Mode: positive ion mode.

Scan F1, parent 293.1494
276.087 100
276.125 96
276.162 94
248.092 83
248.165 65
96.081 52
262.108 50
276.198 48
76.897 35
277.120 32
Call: Best ion formula, uncertain: C15H21N2O4+. A better scan would help confirm this. Observed at 2.2 min.

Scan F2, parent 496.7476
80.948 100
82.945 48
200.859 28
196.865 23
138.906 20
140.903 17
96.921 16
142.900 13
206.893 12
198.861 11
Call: Likely inorganic or metal-containing ion. Observed at 0.8 min.

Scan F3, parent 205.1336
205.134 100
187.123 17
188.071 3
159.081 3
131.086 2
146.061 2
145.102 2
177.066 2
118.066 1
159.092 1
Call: C12H17N2O+; most likely C12H16N2O as [M+H]+. No structure assigned. Observed at 2.2 min.
Possible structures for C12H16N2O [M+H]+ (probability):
3-(4,6-dimethyl-1H-benzimidazol-2-yl)propan-1-ol, Cc1cc(C)c2nc(CCCO)[nH]c2c1: 0.09
3-(5,6-dimethyl-1H-benzimidazol-2-yl)propan-1-ol, Cc1cc2nc(CCCO)[nH]c2cc1C: 0.04
other: 0.87
Peaks:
118.066 C8H8N+
131.086 C10H11+
145.102 C11H13+
146.061 C9H8NO+
159.081 C11H11O+
159.092 C10H11N2+
187.123 C12H15N2+
205.134 precursor

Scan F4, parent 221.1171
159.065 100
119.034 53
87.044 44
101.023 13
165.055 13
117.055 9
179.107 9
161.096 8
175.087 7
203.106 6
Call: Composition C13H17O3+; not identified further. A better scan would help confirm this. Much of the strong signal is not assigned to this ion. Observed at 1.0 min.

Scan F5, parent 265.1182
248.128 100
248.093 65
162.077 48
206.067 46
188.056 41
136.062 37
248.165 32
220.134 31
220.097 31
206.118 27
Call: Best ion formula, uncertain: C13H17N2O4+. Observed at 1.8 min.

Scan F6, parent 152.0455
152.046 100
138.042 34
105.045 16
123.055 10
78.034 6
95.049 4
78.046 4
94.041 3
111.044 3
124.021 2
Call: Composition C6H6N3O2+; not identified further. Observed at 0.4 min.

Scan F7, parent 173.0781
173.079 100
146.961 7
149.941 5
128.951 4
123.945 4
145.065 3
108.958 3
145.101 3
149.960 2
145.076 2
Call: Likely inorganic or metal-containing ion. Observed at 1.2 min.

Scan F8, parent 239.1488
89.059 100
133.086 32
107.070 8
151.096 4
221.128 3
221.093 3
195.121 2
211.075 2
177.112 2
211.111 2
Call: [M+H]+ of C10H22O6, probably pentaethylene glycol, OCCOCCOCCOCCOCCO. Likely class: Organooxygen compounds. Observed at 2.7 min.
Possible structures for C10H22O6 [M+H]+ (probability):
pentaethylene glycol, OCCOCCOCCOCCOCCO: 0.84
other: 0.16
Peaks:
89.059 C4H9O2+ from *CCOCCO
107.070 C4H11O3+ from *OCCOCCO
133.086 C6H13O3+ from *CCOCCOCCO

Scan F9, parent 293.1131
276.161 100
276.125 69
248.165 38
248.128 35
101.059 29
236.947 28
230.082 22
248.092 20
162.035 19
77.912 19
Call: Best ion formula, uncertain: C14H17N2O5+. A better scan would help confirm this. Much of the strong signal is not assigned to this ion. Observed at 2.0 min.

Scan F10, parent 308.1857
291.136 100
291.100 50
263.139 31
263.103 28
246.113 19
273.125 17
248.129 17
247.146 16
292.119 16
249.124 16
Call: Likely metal adduct ion. Observed at 2.5 min.

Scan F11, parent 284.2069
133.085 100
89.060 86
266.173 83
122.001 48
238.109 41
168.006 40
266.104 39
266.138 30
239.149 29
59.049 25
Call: Composition C12H30NO6+; not identified further. A better scan would help confirm this. Observed at 1.5 min.

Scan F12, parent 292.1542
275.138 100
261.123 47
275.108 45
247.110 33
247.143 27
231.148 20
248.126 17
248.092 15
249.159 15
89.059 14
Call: Likely calcium adduct ion: CaC11H25N4ONa+. Observed at 2.5 min.

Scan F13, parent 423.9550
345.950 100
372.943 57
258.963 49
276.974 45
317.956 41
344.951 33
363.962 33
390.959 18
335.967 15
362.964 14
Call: Likely inorganic or metal-containing ion. Observed at 0.7 min.

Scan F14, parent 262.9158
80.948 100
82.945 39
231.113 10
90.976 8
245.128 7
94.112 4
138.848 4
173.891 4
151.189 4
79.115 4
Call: Likely inorganic or metal-containing ion. Observed at 0.7 min.

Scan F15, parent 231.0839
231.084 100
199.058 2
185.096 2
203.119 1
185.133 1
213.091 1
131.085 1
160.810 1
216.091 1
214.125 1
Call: Best ion formula, uncertain: C8H16NaO6+. The call may need more than this one scan. Observed at 1.1 min.

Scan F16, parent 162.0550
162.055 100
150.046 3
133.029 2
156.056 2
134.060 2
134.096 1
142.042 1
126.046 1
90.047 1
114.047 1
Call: Composition C9H8NO2+; not identified further. Observed at 2.2 min.

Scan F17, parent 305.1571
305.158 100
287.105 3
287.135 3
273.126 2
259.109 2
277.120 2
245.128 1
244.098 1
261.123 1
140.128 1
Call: Composition C12H26NaO7+; not identified further. Another ion of the same compound would help confirm this. Observed at 1.8 min.

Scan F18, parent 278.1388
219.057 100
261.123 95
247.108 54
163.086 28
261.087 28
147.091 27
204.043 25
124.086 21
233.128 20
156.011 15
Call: Best ion formula, uncertain: C15H20NO4+. The call may need more than this one scan. Much of the strong signal is not assigned to this ion. Observed at 1.7 min.

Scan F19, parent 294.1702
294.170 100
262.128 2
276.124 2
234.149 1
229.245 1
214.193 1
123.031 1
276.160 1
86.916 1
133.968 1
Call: Best ion formula, uncertain: C16H24NO4+. Another ion of the same compound would help confirm this. Observed at 0.9 min.

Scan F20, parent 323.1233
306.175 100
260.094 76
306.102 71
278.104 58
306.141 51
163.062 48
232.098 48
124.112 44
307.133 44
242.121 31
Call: Composition C15H19N2O6+; not identified further. A better scan would help confirm this. Much of the strong signal is not assigned to this ion. Observed at 1.9 min.

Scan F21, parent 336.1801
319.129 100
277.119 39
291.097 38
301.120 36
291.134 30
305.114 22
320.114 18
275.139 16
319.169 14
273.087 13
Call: Best ion formula, uncertain: C18H26NO5+. The call may need more than this one scan. Much of the strong signal is not assigned to this ion. Observed at 1.8 min.

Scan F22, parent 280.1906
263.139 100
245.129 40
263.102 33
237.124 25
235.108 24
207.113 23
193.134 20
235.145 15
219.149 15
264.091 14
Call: Best ion formula, uncertain: C16H26NO3+. A better scan would help confirm this. Much of the strong signal is not assigned to this ion. Observed at 1.7 min.

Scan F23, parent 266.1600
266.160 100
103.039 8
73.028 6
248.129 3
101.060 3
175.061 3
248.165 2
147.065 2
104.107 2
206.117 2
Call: Best ion formula, uncertain: C11H24NO6+. The call may need more than this one scan. Observed at 0.9 min.
Peaks:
73.028 C3H5O2+
101.060 C5H9O2+
103.039 C4H7O3+
147.065 C6H11O4+
266.160 precursor

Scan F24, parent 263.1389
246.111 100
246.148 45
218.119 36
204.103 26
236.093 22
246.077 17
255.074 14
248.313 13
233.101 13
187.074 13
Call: Best ion formula, uncertain: C14H19N2O3+. Much of the strong signal is not assigned to this ion. Observed at 1.8 min.

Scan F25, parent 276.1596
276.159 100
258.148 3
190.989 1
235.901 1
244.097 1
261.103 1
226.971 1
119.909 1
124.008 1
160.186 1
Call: Best ion formula, uncertain: C16H22NO3+. Observed at 0.9 min.

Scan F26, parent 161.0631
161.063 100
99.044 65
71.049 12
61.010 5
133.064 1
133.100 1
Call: Best ion formula, uncertain: C7H13O2S+. Observed at 1.0 min.
Possible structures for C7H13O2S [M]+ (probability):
[(E)-4-methoxy-4-oxobut-2-enyl]-dimethylsulfanium, COC(=O)C=CC[S+](C)C: 0.10
C=C(C[S+](C)C)C(=O)OC (in silico): 0.05
CC(=O)C(=O)CC[S+](C)C (in silico): 0.04
other: 0.81
Peaks:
61.010 C2H5S+
71.049 C4H7O+
99.044 C5H7O2+
161.063 precursor

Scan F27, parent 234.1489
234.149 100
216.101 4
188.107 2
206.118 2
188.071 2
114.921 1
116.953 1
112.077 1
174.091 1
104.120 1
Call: Best ion formula, uncertain: C14H20NO2+. Observed at 1.8 min.

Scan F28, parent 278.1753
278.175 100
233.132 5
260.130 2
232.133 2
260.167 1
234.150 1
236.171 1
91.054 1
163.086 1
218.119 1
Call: Best ion formula, uncertain: C16H24NO3+. Observed at 0.9 min.

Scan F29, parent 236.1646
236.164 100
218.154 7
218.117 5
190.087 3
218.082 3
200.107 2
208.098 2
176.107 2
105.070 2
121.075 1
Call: Composition C14H22NO2+; not identified further. Observed at 1.5 min.

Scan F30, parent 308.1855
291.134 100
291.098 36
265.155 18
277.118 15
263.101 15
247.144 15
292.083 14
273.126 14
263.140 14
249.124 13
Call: Likely metal adduct ion. Observed at 2.0 min.

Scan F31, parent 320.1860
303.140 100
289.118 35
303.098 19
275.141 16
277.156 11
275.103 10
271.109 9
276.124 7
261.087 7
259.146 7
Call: Likely metal adduct ion. Observed at 2.6 min.

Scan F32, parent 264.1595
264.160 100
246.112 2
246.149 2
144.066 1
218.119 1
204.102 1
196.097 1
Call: Best ion formula, uncertain: C15H22NO3+. A better scan would help confirm this. Observed at 1.1 min.
Possible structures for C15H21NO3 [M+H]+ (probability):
Hydroxypethidine, CCOC(=O)C1(c2cccc(O)c2)CCN(C)CC1: 0.11
other: 0.89
Peaks:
144.066 C6H10NO3+
196.097 C10H14NO3+
204.102 C12H14NO2+
246.149 C15H20NO2+
264.160 precursor

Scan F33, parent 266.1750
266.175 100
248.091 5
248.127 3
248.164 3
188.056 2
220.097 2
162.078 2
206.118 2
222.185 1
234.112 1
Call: Composition C15H24NO3+; not identified further. Observed at 1.4 min.

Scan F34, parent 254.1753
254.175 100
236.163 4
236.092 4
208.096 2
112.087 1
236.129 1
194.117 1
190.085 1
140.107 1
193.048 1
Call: C14H24NO3+; most likely C14H23NO3 as [M+H]+. No structure assigned. Observed at 1.2 min.

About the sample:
Source given for the study: environmental samples
MS platform: Q Exactive
Preparation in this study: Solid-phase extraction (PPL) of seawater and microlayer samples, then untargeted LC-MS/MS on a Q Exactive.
Setting: seaspray mesocosm
Material: total organic matter
Extract: solid-phase extraction (PPL)
Study: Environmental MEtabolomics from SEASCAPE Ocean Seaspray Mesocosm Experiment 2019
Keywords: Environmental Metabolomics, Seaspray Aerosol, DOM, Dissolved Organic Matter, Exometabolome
